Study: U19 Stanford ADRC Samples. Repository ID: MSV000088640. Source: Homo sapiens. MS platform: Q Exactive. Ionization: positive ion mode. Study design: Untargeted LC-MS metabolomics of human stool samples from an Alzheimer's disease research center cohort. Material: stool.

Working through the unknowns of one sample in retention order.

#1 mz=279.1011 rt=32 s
mz: 262.1292, int: 0.302
mz: 262.1074, int: 0.319
mz: 260.1495, int: 1.000
mz: 242.1390, int: 0.525
mz: 234.1127, int: 0.575
mz: 214.1441, int: 0.978
mz: 150.0586, int: 0.674 C5H12NO2S+
mz: 143.0706, int: 0.346 C7H11O3+
mz: 133.0321, int: 0.471 C5H9O2S+
mz: 120.0810, int: 0.439 C8H10N+
mz: 113.0599, int: 0.344 C6H9O2+
mz: 104.0530, int: 0.417 C4H10NS+
mz: 97.0285, int: 0.436 C5H5O2+
mz: 86.0966, int: 0.325 C5H12N+
mz: 85.0286, int: 0.470 C4H5O2+
mz: 84.0810, int: 0.404 C5H10N+
mz: 70.0655, int: 0.388 C4H8N+
mz: 59.0497, int: 0.323 C3H7O+
Result: Tentative composition C10H19N2O5S+. A better scan would help confirm this.

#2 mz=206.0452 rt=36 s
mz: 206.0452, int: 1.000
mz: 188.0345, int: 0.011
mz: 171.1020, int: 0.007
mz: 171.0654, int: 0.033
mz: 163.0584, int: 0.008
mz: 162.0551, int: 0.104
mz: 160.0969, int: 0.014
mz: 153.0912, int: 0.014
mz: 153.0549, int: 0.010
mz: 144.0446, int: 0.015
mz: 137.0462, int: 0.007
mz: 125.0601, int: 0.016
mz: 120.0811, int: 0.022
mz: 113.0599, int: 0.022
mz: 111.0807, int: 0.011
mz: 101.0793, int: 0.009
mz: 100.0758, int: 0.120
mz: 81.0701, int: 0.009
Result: Composition C10H8NO4+; not identified further. A better scan would help confirm this.

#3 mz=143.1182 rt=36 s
mz: 126.0917, int: 0.422 C7H12NO+ (loss of NH3)
mz: 125.0600, int: 0.110
mz: 121.9664, int: 0.110
mz: 102.9704, int: 0.145
mz: 101.0793, int: 0.055
mz: 100.1122, int: 0.131 C6H14N+ (loss of HNCO)
mz: 100.0758, int: 0.501 C5H10NO+ (loss of C2H5N)
mz: 98.0965, int: 0.083 C6H12N+ (loss of CH3NO)
mz: 98.0602, int: 0.398 C5H8NO+ (loss of C2H7N)
mz: 97.0649, int: 0.205 C6H9O+ (loss of CH6N2)
mz: 86.0966, int: 0.487 C5H12N+ (loss of C2H3NO)
mz: 85.0286, int: 0.115
mz: 84.9599, int: 1.000
mz: 84.0446, int: 0.111 C4H6NO+ (loss of C3H9N)
mz: 75.0556, int: 0.083 C2H7N2O+ (loss of C5H8)
mz: 72.0811, int: 0.062 C4H10N+ (loss of C3H5NO)
mz: 70.0655, int: 0.086 C4H8N+ (loss of C3H7NO)
mz: 69.0703, int: 0.129 C5H9+ (loss of C2H6N2O)
Result: Tentative composition C7H15N2O+.

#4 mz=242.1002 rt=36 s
mz: 242.1003, int: 1.000 precursor
mz: 224.0899, int: 0.103 C9H15NNaO4+ (loss of H2O)
mz: 214.1190, int: 0.012
mz: 210.0878, int: 0.048
mz: 197.1290, int: 0.275
mz: 169.1337, int: 0.016
mz: 164.0820, int: 0.013
mz: 153.0524, int: 0.084 C6H10NaO3+ (loss of C3H7NO2)
mz: 132.1023, int: 0.136 C6H14NO2+
mz: 129.0661, int: 0.125
mz: 112.0371, int: 0.109 C3H7NNaO2+
mz: 100.1122, int: 0.020 C6H14N+
mz: 86.0966, int: 0.290 C5H12N+
mz: 84.0810, int: 0.015 C5H10N+
mz: 84.0446, int: 0.200 C4H6NO+
mz: 83.0606, int: 0.013
mz: 70.0655, int: 0.014 C4H8N+
mz: 69.0702, int: 0.021 C5H9+
Result: Tentatively pantothenic acid, CC(C)(CO)C(O)C(=O)NCCC(=O)O (C9H17NO5, [M+Na]+).
Structure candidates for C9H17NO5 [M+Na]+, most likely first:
pantothenic acid, CC(C)(CO)C(O)C(=O)NCCC(=O)O, p=60%
other, p=40%

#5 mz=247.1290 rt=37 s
mz: 247.1292, int: 0.167 precursor
mz: 229.1185, int: 0.094 C10H17N2O4+ (loss of H2O)
mz: 212.0921, int: 0.277 C10H14NO4+ (loss of H2O + NH3)
mz: 202.1274, int: 0.081
mz: 201.1239, int: 0.833 C9H17N2O3+ (loss of CH2O2)
mz: 187.1081, int: 0.180 C8H15N2O3+ (loss of C2H4O2)
mz: 183.1133, int: 0.114 C9H15N2O2+ (loss of CH2O2 + H2O)
mz: 166.0865, int: 0.322 C9H12NO2+ (loss of CH7NO3)
mz: 156.1021, int: 0.153 C8H14NO2+ (loss of C2H5NO3)
mz: 141.1026, int: 0.387 C7H13N2O+
mz: 132.1022, int: 0.680 C6H14NO2+
mz: 116.0708, int: 0.667 C5H10NO2+
mz: 104.0530, int: 0.418
mz: 88.0394, int: 0.508 C3H6NO2+
mz: 86.0966, int: 1.000 C5H12N+
mz: 70.0655, int: 0.088 C4H8N+
mz: 69.0702, int: 0.118 C5H9+
mz: 56.0500, int: 0.186 C3H6N+
Result: [M+H]+ of C10H18N2O5; a weak lead is Asp-Ile, CCC(C)C(NC(=O)C(N)CC(=O)O)C(=O)O or something close to it.
Structure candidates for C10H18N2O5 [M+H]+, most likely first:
Asp-Ile, CCC(C)C(NC(=O)C(N)CC(=O)O)C(=O)O, p=63%
aspartylleucine, CC(C)CC(NC(=O)C(N)CC(=O)O)C(=O)O, p=11%
other, p=26%

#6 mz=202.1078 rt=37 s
mz: 202.1078, int: 0.540 precursor
mz: 184.0972, int: 0.319 C9H14NO3+ (loss of H2O)
mz: 167.0343, int: 0.126
mz: 160.0971, int: 0.139 C7H14NO3+ (loss of C2H2O)
mz: 157.1337, int: 0.230
mz: 156.1385, int: 0.388
mz: 156.1021, int: 0.173 C8H14NO2+ (loss of CH2O2)
mz: 155.0706, int: 0.195 C8H11O3+ (loss of CH5NO)
mz: 142.0866, int: 0.202 C7H12NO2+ (loss of C2H4O2)
mz: 132.1023, int: 0.661 C6H14NO2+ (loss of C3H2O2)
mz: 124.0760, int: 0.200 C7H10NO+ (loss of C2H6O3)
mz: 116.0346, int: 0.135 C4H6NO3+ (loss of C5H10O)
mz: 99.0442, int: 0.272 C5H7O2+
mz: 98.0238, int: 0.138 C4H4NO2+
mz: 97.0286, int: 0.202 C5H5O2+
mz: 88.0394, int: 0.126 C3H6NO2+
mz: 86.0966, int: 1.000 C5H12N+
mz: 86.0602, int: 0.222 C4H8NO+
Result: Ion C9H16NO4+, likely [M+H]+ of C9H15NO4; structure open.

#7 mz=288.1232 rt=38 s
mz: 288.1233, int: 1.000 precursor
mz: 273.0996, int: 0.055 C15H15NO4+•
mz: 230.1133, int: 0.034
mz: 229.1100, int: 0.245 C14H15NO2+•
mz: 214.0867, int: 0.098 C13H12NO2+ (loss of C3H6O2)
mz: 185.1651, int: 0.026
mz: 171.1494, int: 0.022
mz: 143.1182, int: 0.027
mz: 130.0866, int: 0.020 C6H12NO2+
mz: 127.0393, int: 0.039 C6H7O3+
mz: 126.0552, int: 0.023 C6H8NO2+
mz: 116.0708, int: 0.020 C5H10NO2+
mz: 111.0443, int: 0.023 C6H7O2+
mz: 100.0758, int: 0.024 C5H10NO+
mz: 86.0966, int: 0.067 C5H12N+
mz: 84.0810, int: 0.043 C5H10N+
mz: 72.0811, int: 0.032 C4H10N+
mz: 70.0655, int: 0.030 C4H8N+
Result: Tentative composition C16H18NO4+.

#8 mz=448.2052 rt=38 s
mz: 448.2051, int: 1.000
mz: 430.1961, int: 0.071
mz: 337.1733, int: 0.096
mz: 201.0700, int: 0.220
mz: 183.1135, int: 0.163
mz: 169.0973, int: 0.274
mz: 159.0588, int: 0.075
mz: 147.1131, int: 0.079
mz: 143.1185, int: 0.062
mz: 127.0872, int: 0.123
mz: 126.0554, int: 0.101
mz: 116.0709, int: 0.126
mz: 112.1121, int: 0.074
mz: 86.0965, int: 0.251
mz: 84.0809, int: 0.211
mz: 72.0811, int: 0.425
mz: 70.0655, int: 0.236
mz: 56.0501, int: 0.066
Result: Losses from the precursor: H2O to 430.1961. Formula candidates: C26H30N3O2S+ 0.72; C20H31N3NaO7+ 0.11. The first would be C26H29N3O2S as [M+H]+. Assuming C26H30N3O2S+: fragment formulas: 430.1961 C26H28N3OS+, 337.1733 C21H25N2S+, 183.1135 C9H15N2O2+, 169.0973 C8H13N2O2+, 159.0588 C6H11N2OS+, 147.1131 C6H15N2O2+, 143.1185 C7H15N2O+, 127.0872 C6H11N2O+, 126.0554 C6H8NO2+, 116.0709 C5H10NO2+, 112.1121 C7H14N+, 86.0965 C5H12N+, 84.0809 C5H10N+, 72.0811 C4H10N+, 70.0655 C4H8N+, 56.0501 C3H6N+.
